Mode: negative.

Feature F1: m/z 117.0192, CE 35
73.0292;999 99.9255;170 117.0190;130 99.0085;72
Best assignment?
Likely Succinic acid, O=C(O)CCC(=O)O (C4H6O4, [M-H]-). RT 134 s.
Assigned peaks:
  117.0190: C4H5O4- (precursor)
  99.0085: C4H3O3-
  73.0292: C3H5O2-
Structure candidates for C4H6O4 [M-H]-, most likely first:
  0.75 Succinic acid, O=C(O)CCC(=O)O
  0.25 something else

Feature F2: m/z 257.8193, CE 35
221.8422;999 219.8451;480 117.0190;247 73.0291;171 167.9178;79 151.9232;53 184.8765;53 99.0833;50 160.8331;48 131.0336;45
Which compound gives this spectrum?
Reads as inorganic or metal-containing ion. RT 135 s.

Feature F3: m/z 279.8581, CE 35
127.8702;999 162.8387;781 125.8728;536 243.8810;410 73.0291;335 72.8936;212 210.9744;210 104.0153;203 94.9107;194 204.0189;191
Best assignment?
Reads as inorganic or metal-containing ion. RT 135 s.

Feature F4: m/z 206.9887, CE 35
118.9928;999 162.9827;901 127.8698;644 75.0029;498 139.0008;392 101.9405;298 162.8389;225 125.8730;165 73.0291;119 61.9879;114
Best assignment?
Best ion formula, uncertain: C5HF6O2-. This spectrum alone may not be enough to confirm it. Much of the strong signal is not assigned to this ion. The spectrum may be mixed. RT 135 s.

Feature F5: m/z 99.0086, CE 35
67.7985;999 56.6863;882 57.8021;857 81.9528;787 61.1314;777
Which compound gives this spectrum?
Best ion formula, uncertain: C4H3O3-. Another ion of the same compound would help confirm this. Much of the strong signal is not assigned to this ion. RT 135 s.

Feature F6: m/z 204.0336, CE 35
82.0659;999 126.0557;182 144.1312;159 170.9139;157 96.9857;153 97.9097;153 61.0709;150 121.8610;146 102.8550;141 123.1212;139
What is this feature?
Best ion formula, uncertain: C7H10NO4S-. This scan alone may not settle the call. Much of the strong signal is not assigned to this ion. RT 135 s.

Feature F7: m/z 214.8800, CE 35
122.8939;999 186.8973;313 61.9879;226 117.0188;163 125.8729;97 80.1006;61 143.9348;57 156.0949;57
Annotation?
Reads as inorganic or metal-containing ion. This scan alone may not settle the call. RT 136 s.

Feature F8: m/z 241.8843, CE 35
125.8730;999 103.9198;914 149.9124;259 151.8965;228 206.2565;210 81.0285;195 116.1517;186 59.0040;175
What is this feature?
Reads as inorganic or metal-containing ion. RT 136 s.

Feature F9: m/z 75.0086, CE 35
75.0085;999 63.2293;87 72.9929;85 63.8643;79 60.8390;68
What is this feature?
Composition C2H3O3-; not identified further. This scan alone may not settle the call. RT 136 s.

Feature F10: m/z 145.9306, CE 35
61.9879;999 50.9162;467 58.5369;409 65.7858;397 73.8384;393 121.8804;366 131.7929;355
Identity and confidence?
Reads as inorganic or metal-containing ion. This scan alone may not settle the call. RT 136 s.

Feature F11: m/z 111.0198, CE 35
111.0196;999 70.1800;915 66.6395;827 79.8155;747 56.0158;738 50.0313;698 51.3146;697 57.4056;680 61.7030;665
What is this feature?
Best ion formula, uncertain: C4H3N2O2-. Possibly formed in the source. Much of the strong signal is not assigned to this ion. RT 139 s.

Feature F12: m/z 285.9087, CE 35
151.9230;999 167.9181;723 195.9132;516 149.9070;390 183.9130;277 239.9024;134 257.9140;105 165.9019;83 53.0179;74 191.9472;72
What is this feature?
Reads as inorganic or metal-containing ion. RT 139 s.

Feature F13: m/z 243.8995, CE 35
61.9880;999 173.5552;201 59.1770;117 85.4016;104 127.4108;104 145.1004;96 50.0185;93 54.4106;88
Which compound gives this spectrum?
Reads as inorganic or metal-containing ion. This scan alone may not settle the call. RT 141 s.

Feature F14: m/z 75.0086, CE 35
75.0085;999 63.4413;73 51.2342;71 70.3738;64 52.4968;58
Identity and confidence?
Composition C2H3O3-; not identified further. This scan alone may not settle the call. RT 141 s.

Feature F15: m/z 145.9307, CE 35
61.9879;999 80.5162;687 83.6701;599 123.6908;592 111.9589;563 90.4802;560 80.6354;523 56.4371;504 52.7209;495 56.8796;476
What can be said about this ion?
Reads as inorganic or metal-containing ion. This scan alone may not settle the call. RT 142 s.

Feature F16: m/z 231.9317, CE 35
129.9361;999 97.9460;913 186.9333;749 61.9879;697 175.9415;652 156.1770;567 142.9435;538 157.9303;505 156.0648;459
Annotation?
Reads as inorganic or metal-containing ion. RT 142 s.

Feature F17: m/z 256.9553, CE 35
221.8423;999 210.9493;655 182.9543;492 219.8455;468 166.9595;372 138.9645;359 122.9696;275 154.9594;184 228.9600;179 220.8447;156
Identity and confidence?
Reads as inorganic or metal-containing ion. RT 142 s.

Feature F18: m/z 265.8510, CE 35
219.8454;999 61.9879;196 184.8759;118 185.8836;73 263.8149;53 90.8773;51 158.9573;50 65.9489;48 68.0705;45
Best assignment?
Reads as inorganic or metal-containing ion. RT 143 s.

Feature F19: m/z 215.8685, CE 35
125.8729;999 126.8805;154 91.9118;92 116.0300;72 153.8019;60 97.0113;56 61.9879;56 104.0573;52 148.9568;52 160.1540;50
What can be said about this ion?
Reads as inorganic or metal-containing ion. RT 145 s.

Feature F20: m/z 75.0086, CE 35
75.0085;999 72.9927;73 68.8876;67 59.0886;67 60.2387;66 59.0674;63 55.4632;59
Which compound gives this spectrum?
Composition C2H3O3-; not identified further. This scan alone may not settle the call. RT 147 s.

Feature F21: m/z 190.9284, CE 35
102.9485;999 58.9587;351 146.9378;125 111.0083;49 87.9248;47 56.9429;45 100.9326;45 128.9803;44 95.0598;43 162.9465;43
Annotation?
Reads as inorganic or metal-containing ion. RT 147 s.

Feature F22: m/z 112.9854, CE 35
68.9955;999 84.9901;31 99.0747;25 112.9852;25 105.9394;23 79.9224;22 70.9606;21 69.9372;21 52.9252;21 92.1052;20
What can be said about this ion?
Likely Trifluoroacetic acid, O=C(O)C(F)(F)F (C2HF3O2, [M-H]-). This scan alone may not settle the call. RT 148 s.
Assigned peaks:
  112.9852: C2F3O2- (precursor)
  68.9955: CF3-
Structure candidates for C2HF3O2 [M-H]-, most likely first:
  0.76 Trifluoroacetic acid, O=C(O)C(F)(F)F
  0.24 something else

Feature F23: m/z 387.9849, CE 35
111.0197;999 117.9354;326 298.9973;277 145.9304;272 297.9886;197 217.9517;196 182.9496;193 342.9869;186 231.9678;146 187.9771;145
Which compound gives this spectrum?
Reads as inorganic or metal-containing ion. RT 150 s.

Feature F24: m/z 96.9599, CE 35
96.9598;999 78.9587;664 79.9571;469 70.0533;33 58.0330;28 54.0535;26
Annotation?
Reads as inorganic or metal-containing ion. RT 151 s.

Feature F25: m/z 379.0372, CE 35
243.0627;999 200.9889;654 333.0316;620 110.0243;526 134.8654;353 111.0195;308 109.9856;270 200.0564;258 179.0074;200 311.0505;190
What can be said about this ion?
Mass differences fit CH2O2 to 333.0316. RT 151 s.

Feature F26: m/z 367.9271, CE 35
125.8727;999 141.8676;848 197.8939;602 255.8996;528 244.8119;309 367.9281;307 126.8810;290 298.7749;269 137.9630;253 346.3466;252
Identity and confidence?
Reads as inorganic or metal-containing ion. RT 151 s.

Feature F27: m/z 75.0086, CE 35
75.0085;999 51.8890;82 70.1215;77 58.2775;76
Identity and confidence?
Composition C2H3O3-; not identified further. This scan alone may not settle the call. RT 153 s.

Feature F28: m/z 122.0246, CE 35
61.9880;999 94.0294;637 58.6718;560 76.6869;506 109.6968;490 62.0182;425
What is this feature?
Best ion formula, uncertain: C6H4NO2-. This scan alone may not settle the call. Much of the strong signal is not assigned to this ion. RT 153 s.

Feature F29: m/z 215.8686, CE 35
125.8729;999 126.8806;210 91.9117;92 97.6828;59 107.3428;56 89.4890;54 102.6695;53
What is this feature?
Reads as inorganic or metal-containing ion. RT 156 s.

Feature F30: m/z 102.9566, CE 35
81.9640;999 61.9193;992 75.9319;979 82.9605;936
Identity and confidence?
Reads as inorganic or metal-containing ion. RT 157 s.

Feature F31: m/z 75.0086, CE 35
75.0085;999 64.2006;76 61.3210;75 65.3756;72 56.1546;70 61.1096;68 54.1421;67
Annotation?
Composition C2H3O3-; not identified further. This scan alone may not settle the call. RT 158 s.

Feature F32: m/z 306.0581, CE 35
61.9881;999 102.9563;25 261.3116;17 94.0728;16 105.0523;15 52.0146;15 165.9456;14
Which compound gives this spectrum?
Ranked ion formulas (unconfirmed): C9H12N3O9- 0.86. RT 159 s.

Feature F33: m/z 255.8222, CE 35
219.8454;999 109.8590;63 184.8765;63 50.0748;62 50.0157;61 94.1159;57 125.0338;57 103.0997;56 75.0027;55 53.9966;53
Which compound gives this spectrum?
Reads as inorganic or metal-containing ion. This scan alone may not settle the call. RT 160 s.

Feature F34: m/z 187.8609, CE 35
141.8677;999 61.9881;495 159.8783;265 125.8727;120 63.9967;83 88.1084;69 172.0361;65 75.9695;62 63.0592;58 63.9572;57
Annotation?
Reads as inorganic or metal-containing ion. RT 160 s.

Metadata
Source: Vibrio cholerae
MS platform: Thermo Fusion Orbitrap
Method: rp neg
Strain: N16961 background
Material: bacterial cells
Sample: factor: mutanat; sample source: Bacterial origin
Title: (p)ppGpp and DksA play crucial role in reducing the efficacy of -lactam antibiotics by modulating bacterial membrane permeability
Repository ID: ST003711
